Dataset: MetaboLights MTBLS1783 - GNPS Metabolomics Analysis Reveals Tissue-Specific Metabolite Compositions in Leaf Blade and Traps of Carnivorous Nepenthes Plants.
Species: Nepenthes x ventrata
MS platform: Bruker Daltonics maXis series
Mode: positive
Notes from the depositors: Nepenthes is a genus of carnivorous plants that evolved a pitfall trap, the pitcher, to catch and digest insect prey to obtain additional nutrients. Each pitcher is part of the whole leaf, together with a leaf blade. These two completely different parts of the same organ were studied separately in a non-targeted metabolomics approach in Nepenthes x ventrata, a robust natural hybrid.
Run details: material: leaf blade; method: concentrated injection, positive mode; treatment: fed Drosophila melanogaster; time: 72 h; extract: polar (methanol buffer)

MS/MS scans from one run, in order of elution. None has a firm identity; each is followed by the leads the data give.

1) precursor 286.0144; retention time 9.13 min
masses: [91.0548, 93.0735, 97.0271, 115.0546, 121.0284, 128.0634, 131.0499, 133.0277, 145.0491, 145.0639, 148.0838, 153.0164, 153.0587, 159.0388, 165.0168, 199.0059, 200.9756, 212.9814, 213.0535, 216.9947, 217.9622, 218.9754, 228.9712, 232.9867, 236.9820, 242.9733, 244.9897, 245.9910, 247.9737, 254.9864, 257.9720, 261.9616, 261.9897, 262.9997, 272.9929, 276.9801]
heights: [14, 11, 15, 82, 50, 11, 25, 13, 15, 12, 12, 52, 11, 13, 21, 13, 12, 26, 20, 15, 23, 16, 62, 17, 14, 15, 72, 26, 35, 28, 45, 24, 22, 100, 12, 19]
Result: No confident formula. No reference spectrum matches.

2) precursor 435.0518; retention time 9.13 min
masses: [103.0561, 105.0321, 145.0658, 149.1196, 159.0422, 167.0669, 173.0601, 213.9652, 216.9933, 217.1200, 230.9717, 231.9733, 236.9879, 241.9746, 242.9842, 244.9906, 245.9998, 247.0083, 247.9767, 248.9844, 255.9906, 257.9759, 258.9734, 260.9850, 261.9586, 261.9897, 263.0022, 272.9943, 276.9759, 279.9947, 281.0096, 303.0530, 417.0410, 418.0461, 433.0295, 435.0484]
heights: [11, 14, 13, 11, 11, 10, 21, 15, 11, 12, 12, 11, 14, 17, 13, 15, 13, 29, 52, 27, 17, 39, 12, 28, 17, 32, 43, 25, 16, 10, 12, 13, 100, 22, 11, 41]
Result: Losses from the precursor: H2O to 417.0410, C8H13NO5 to 231.9733. No confident formula. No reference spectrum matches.

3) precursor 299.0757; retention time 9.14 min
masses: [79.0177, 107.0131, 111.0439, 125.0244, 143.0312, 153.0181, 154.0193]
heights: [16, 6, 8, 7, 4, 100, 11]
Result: Losses from the precursor: C6H10O4 to 153.0181. Best ion formula, uncertain: C13H15O8+. A better scan would help confirm this.

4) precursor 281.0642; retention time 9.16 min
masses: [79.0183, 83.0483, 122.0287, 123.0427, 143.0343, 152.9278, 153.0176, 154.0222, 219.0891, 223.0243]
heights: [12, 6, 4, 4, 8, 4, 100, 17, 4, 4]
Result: Composition C13H13O7+; not identified further. A better scan would help confirm this.

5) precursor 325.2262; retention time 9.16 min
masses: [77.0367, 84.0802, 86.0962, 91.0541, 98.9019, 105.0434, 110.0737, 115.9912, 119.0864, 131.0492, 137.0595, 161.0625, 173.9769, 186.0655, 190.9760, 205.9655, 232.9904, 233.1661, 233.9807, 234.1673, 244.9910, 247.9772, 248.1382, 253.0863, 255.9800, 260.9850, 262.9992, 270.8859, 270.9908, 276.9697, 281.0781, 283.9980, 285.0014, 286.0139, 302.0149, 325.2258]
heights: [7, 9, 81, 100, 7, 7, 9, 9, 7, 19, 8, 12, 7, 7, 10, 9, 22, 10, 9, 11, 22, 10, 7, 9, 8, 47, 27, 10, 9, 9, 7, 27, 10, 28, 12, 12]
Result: Fragments: 131.0492 C9H7O+, 91.0541 C7H7+, 86.0962 C5H12N+, 84.0802 C5H10N+. Composition C21H29N2O+; not identified further. Much of the strong signal is not assigned to this ion.

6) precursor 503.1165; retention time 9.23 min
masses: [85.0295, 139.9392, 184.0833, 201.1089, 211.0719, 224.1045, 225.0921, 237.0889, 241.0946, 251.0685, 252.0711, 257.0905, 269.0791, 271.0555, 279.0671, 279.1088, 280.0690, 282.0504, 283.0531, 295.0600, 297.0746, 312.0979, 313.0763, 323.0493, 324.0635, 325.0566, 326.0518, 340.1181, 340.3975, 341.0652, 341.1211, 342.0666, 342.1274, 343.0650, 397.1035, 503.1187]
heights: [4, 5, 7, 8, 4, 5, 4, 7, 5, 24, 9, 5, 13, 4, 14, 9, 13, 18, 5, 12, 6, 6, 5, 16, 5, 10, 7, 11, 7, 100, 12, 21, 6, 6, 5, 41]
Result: Losses from the precursor: C6H10O5 to 341.0652. Best ion formula, uncertain: C24H23O12+. A better scan would help confirm this.
Candidates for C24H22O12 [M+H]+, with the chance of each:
O=C(O)C1=CC2=C(OC3OC(CO)C(O)C(O)C3O)C(c3ccc(O)cc3)Oc3cc(O)cc(c32)O1 0.10
Cc1cc2c(OC3OC(CO)C(O)C(O)C3O)c(-c3cc(O)c(O)c(O)c3)oc3cc(=O)cc(o1)c32 0.09
something else 0.81

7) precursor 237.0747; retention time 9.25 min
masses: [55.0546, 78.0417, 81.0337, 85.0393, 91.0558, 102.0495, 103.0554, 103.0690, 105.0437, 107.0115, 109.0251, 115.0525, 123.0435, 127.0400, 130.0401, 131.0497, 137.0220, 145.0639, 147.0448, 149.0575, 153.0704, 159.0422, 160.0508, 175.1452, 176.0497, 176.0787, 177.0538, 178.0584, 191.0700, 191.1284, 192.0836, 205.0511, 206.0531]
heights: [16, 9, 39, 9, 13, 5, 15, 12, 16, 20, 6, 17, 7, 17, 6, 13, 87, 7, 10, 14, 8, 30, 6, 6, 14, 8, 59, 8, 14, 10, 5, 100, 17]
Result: Losses from the precursor: CH2O2 to 191.0700, C2H4O2 to 177.0538. Composition C12H13O5+; not identified further.

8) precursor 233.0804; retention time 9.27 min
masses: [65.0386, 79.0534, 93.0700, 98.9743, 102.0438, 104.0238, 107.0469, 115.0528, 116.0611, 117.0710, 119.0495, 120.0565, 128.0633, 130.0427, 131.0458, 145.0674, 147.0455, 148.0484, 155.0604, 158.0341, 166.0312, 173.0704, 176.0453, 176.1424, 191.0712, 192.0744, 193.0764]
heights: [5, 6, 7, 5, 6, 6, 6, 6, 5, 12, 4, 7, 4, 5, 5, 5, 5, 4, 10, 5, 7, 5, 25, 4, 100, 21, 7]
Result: Losses from the precursor: C2H2O to 191.0712. Composition C13H13O4+; not identified further. A better scan would help confirm this.

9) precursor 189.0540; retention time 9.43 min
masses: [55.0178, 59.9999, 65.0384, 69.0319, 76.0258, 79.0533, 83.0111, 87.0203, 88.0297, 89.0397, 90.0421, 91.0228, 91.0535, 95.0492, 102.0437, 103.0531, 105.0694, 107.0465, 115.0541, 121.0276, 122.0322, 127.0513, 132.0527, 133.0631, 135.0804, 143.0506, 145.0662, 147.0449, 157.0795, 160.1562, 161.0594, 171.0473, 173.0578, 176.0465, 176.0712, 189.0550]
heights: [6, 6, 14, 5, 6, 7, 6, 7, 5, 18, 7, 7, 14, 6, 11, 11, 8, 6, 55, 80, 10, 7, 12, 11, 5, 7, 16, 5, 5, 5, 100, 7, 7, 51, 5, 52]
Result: Losses from the precursor: CO to 161.0594, C2H2O3 to 115.0541, C3H2O3 to 103.0531. Tentatively Plumbagin, CC1=CC(=O)c2c(O)cccc2C1=O or a related isomer (C11H8O3, [M+H]+).
Candidates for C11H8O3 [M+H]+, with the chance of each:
Plumbagin, CC1=CC(=O)c2c(O)cccc2C1=O 0.32
Isoplumbagin, CC1=CC(=O)c2cccc(O)c2C1=O 0.07
something else 0.61

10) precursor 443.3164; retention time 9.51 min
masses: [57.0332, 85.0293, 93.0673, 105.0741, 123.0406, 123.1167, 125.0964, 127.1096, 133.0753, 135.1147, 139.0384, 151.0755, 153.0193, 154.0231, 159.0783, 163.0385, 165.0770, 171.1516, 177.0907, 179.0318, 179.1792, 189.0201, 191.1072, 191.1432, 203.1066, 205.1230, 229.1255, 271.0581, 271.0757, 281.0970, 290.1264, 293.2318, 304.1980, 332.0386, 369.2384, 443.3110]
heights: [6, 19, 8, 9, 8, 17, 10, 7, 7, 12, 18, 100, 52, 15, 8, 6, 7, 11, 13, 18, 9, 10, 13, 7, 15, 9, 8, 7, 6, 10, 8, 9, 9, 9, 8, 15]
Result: Best ion formula, uncertain: C28H43O4+. A better scan would help confirm this.
Candidates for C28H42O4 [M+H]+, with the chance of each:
CC(=CCCC1(C)CCc2c(C)c(O)cc(C)c2O1)CCC=C(C)CCCC(C)C(=O)O 0.11
CC(C)=CC(O)C(O)C(C)=CCCC(C)=CCCC1(C)CCc2cc(O)c(C)c(C)c2O1 0.08
something else 0.81

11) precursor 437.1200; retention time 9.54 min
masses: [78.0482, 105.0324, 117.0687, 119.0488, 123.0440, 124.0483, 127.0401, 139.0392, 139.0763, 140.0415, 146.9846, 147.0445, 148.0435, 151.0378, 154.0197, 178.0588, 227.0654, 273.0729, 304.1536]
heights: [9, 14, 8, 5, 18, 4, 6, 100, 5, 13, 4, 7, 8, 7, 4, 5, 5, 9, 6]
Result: Likely formula C24H20O8 ([M+H]+, ion C24H21O8+). A better scan would help confirm this.

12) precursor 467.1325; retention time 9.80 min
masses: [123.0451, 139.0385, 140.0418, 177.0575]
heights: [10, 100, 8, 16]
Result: Best ion formula, uncertain: C25H23O9+. A better scan would help confirm this.

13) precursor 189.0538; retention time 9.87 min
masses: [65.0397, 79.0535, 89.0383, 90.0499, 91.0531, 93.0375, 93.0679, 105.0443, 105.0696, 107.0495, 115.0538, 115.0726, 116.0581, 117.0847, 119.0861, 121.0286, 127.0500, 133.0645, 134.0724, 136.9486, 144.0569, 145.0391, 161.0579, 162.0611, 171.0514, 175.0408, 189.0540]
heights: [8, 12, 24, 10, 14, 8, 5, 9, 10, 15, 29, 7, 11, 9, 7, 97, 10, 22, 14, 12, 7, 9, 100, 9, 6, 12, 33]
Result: Losses from the precursor: C2H2O3 to 115.0538. Composition C11H9O3+; not identified further. A better scan would help confirm this.

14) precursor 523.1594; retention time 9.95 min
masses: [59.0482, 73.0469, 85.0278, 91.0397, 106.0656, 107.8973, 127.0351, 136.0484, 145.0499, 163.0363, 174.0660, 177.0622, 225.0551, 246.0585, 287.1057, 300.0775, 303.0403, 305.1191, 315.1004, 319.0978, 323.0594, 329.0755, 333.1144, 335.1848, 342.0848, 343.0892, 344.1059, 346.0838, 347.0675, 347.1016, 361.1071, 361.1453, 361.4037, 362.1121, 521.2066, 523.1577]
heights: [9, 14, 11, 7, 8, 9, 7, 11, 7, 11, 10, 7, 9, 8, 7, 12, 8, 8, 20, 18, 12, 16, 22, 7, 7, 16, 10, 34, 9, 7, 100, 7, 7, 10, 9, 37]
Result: Losses from the precursor: C6H10O5 to 361.1071. Best ion formula, uncertain: C28H27O10+. A better scan would help confirm this.

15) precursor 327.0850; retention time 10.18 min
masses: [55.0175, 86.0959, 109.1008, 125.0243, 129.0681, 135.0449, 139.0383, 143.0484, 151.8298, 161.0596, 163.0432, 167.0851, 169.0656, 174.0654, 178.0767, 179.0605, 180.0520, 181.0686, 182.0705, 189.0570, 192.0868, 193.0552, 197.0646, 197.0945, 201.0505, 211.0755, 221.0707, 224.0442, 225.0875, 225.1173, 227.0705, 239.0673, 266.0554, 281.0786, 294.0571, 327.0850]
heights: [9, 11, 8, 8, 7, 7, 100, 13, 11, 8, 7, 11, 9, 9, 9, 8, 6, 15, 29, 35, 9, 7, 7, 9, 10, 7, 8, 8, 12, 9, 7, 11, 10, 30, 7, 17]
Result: Losses from the precursor: CH2O2 to 281.0786. Small ions: 109.1008 C8H13+, 86.0959 C5H12N+, 55.0175 C3H3O+. No confident formula. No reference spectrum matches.

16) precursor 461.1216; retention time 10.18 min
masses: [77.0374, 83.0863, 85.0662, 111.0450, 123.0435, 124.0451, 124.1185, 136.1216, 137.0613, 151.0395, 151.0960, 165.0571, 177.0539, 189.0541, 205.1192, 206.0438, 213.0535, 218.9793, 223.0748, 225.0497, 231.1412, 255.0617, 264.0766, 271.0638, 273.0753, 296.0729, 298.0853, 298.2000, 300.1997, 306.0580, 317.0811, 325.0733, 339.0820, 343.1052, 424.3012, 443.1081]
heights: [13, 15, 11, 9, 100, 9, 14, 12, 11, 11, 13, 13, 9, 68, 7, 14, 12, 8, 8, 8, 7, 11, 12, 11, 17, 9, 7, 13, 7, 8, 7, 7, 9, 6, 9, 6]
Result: Best ion formula, uncertain: C26H21O8+.
Candidates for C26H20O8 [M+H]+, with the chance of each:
[(2R,3R)-3,4-dibenzoyloxy-5-oxooxolan-2-yl]methyl benzoate, O=C(OCC1OC(=O)C(OC(=O)c2ccccc2)C1OC(=O)c1ccccc1)c1ccccc1 0.10
2-[1,2,2-tris(2,6-dihydroxyphenyl)ethenyl]benzene-1,3-diol, Oc1cccc(O)c1C(=C(c1c(O)cccc1O)c1c(O)cccc1O)c1c(O)cccc1O 0.07
something else 0.83
